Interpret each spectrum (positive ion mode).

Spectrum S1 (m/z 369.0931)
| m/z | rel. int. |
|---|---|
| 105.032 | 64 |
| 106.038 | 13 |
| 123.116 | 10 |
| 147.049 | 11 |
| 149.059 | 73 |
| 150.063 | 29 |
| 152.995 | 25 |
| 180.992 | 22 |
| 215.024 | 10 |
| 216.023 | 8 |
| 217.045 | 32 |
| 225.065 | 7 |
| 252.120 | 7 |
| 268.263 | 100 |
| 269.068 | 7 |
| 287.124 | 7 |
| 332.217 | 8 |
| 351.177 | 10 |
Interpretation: Best ion formula, uncertain: C18H18NaO7+. It comes off at 364 s.

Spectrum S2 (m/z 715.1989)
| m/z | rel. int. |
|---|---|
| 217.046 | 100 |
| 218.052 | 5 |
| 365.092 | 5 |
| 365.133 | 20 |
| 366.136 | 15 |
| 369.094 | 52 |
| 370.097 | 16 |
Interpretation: Best ion formula, uncertain: C36H36NaO14+. This scan alone may not settle the call. It comes off at 364 s.
Annotated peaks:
  217.046 C10H10NaO4+

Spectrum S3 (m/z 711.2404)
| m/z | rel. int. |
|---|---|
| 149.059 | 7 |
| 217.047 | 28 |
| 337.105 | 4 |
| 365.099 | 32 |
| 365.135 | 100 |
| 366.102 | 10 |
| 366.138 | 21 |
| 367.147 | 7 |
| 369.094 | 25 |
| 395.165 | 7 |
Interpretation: Candidate ion formulas, none certain: C26H44N2NaO19+, score 0.09. It comes off at 365 s.

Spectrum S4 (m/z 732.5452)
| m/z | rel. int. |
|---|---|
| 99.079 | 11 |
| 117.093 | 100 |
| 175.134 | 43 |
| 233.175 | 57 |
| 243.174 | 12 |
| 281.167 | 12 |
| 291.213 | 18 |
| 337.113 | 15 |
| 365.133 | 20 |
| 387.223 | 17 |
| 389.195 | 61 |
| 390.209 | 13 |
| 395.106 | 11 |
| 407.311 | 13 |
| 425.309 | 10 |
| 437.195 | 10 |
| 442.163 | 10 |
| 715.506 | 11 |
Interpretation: Best ion formula, uncertain: C36H78NO13+. It comes off at 367 s.

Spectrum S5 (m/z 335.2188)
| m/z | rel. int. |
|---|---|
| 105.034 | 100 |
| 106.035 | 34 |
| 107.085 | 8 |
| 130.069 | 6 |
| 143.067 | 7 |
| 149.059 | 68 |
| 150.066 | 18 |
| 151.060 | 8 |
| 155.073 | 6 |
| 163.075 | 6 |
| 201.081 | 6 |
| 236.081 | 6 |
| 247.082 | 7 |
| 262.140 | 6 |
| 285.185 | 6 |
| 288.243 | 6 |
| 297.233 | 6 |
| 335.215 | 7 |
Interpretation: Best ion formula, uncertain: C18H32NaO4+. This scan alone may not settle the call. It comes off at 369 s.
Annotated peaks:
  335.215 C18H32NaO4+ precursor
  163.075 C10H11O2+ (C8H21NaO2 lost)
  149.059 C9H9O2+ (C9H23NaO2 lost)
  143.067 C5H12NaO3+ (C13H20O lost)
  107.085 C8H11+
  105.034 C7H5O+

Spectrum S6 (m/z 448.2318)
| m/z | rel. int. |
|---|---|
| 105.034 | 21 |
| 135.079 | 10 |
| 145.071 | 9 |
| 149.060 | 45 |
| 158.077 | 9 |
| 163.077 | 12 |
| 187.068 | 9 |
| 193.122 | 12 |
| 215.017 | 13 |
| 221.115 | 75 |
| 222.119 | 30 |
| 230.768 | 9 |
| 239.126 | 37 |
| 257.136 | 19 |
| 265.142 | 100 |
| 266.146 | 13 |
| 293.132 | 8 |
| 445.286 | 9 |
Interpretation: C24H34NO7+; most likely C24H30O7 as [M+NH4]+. No structure assigned. This scan alone may not settle the call. It comes off at 369 s.
Annotated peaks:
  265.142 C15H21O4+ (C9H13NO3 lost)
  257.136 C13H21O5+ (C11H13NO2 lost)
  215.017 C8H7O7+
  193.122 C12H17O2+
  149.060 C9H9O2+
  105.034 C7H5O+

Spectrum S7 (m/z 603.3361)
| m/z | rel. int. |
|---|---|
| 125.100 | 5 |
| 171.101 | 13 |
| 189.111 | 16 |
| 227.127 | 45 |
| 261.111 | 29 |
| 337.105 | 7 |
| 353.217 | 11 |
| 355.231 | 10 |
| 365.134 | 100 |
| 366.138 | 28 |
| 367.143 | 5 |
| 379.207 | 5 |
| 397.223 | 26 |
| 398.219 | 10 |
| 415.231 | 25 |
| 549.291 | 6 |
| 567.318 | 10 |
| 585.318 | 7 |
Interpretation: Composition C30H51O12+; not identified further. This scan alone may not settle the call. It comes off at 370 s.
Annotated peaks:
  567.318 C30H47O10+ (2 H2O lost)
  549.291 C26H45O12+ (C4H6 lost)
  415.231 C21H35O8+ (C9H16O4 lost)
  397.223 C21H33O7+
  355.231 C16H35O8+
  353.217 C16H33O8+
  261.111 C15H17O4+
  227.127 C12H19O4+
  189.111 C9H17O4+
  171.101 C9H15O3+

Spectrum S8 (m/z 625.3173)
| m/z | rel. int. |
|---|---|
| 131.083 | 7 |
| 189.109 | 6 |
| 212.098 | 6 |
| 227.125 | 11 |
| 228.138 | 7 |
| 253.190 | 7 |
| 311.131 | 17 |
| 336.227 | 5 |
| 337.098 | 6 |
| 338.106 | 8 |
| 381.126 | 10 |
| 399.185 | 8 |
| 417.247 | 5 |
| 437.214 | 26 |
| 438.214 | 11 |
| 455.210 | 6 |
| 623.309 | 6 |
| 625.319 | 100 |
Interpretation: Best ion formula, uncertain: C30H50NaO12+. It comes off at 370 s.
Annotated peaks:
  625.319 C30H50NaO12+ precursor
  417.247 C21H37O8+
  399.185 C16H31O11+
  311.131 C12H23O9+
  227.125 C10H20NaO4+

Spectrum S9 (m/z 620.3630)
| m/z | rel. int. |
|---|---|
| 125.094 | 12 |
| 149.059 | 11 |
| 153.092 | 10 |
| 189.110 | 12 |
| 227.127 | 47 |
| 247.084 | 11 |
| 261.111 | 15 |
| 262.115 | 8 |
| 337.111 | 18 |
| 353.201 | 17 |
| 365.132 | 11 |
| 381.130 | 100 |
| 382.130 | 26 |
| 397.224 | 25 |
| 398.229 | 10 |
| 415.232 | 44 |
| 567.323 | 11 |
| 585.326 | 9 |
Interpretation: Best ion formula, uncertain: C30H54NO12+. This scan alone may not settle the call. It comes off at 370 s.

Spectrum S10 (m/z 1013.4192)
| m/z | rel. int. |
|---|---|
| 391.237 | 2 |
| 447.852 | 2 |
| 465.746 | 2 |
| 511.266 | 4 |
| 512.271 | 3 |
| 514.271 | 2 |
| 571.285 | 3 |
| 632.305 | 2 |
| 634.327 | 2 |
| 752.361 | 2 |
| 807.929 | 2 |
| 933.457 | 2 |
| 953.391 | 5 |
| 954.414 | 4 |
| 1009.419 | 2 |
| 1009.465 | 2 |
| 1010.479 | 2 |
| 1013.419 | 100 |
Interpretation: Best ion formula, uncertain: C46H70NaO23+. This scan alone may not settle the call. It comes off at 371 s.

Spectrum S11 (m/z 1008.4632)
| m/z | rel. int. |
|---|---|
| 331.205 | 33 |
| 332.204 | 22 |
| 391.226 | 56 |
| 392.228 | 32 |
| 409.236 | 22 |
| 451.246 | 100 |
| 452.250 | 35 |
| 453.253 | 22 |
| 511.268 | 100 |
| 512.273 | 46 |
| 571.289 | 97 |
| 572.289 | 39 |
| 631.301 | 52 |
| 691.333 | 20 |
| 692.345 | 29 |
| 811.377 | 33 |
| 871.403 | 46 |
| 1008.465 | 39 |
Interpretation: Best ion formula, uncertain: C46H74NO23+. Another ion of the same compound would help confirm this. It comes off at 373 s.
Annotated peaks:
  1008.465 C46H74NO23+ precursor
  871.403 C38H65NO21+•
  811.377 C33H63O22+ (C13H11NO lost)
  692.345 C32H54NO15+
  571.289 C32H43O9+
  511.268 C30H39O7+
  451.246 C28H35O5+
  409.236 C26H33O4+
  392.228 C18H34NO8+
  391.226 C26H31O3+
  332.204 C16H30NO6+
  331.205 C24H27O+

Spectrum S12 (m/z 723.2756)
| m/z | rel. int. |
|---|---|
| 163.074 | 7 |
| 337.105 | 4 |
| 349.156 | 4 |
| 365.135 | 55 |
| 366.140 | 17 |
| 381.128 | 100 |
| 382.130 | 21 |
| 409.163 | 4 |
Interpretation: Best ion formula, uncertain: C40H44NaO11+. It comes off at 374 s.
Annotated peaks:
  381.128 C20H22NaO6+

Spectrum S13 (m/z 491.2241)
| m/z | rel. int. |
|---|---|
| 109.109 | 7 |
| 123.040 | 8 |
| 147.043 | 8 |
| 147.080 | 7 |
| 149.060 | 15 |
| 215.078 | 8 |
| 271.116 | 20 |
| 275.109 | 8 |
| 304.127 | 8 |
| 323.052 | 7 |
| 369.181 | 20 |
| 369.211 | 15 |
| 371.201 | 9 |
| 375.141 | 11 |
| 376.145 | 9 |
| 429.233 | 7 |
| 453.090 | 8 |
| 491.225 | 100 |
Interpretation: Best ion formula, uncertain: C24H36NaO9+. The call may need more than this one scan. It comes off at 375 s.

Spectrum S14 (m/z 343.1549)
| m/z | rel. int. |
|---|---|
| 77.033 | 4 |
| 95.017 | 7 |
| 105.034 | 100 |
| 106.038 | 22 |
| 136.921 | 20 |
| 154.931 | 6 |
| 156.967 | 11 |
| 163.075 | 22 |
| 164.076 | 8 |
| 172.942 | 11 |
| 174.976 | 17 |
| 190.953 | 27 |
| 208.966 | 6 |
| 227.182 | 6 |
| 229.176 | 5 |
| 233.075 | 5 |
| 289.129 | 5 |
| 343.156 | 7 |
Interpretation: Best ion formula, uncertain: C20H23O5+. This scan alone may not settle the call. It comes off at 376 s.

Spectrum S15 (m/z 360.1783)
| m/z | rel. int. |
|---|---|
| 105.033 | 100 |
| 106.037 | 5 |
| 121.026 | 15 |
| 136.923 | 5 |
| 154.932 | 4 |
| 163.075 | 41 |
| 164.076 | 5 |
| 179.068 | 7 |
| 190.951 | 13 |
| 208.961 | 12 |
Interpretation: [M+NH4]+ of C20H22O5; a weak lead is Di(propylene glycol) dibenzoate, CC(COCC(C)OC(=O)c1ccccc1)OC(=O)c1ccccc1 or something close to it. It comes off at 377 s.
Possible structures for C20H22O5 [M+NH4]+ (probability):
  Di(propylene glycol) dibenzoate, CC(COCC(C)OC(=O)c1ccccc1)OC(=O)c1ccccc1 0.18
  2-(2-benzoyloxypropoxy)propyl benzoate, CC(COC(=O)c1ccccc1)OCC(C)OC(=O)c1ccccc1 0.16
  3-(3-benzoyloxypropoxy)propyl benzoate, O=C(OCCCOCCCOC(=O)c1ccccc1)c1ccccc1 0.04
  none of these 0.62
Annotated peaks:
  163.075 C10H11O2+ (C10H15NO3 lost)
  105.033 C7H5O+

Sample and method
Organism or sample type: Homo sapiens
Acquired on: maXis
Study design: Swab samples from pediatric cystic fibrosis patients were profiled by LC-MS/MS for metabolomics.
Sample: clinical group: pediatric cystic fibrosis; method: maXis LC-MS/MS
Title: Pediatric CF samples
